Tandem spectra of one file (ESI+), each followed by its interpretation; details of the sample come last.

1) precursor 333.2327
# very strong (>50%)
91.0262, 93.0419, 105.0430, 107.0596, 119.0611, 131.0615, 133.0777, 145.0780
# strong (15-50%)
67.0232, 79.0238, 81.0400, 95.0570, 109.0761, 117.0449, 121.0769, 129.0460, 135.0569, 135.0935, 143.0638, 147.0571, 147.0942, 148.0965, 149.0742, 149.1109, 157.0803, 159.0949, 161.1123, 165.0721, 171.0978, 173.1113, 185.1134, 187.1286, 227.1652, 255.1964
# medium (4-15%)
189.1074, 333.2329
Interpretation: Small ions: 117.0449 C7H5N2+, 109.0761 C6H9N2+. Retention 8.2 min.

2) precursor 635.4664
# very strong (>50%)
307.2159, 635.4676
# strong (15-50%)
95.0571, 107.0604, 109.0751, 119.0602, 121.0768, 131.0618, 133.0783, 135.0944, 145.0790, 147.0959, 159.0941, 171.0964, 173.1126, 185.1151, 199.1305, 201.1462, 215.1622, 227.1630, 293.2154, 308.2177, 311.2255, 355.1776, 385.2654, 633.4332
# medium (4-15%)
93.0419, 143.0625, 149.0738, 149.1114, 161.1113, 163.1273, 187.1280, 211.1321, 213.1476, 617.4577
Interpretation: Small ions: 119.0602 C7H7N2+, 107.0604 C6H7N2+. Retention 8.3 min.

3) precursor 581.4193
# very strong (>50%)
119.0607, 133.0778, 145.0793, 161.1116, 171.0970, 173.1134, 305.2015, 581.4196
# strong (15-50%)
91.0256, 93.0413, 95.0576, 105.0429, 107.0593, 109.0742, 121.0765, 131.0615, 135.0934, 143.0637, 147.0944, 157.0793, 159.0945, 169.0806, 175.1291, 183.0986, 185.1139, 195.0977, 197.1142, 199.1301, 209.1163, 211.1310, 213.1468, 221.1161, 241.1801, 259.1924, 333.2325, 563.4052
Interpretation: Small ions: 119.0607 C7H7N2+. Retention 8.2 min.

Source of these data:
Species: Sarcophyton glaucum
Acquired on: maXis
This injection: material: soft coral tissue, dried; latitude and longitude as deposited: 7.21 N, 134.38 E; extract: dichloromethane-methanol (1:1); genotype: clade D; method: C18 reverse phase, ESI positive, maXis
Title: Sarcophyton coral samples from Palau
MassIVE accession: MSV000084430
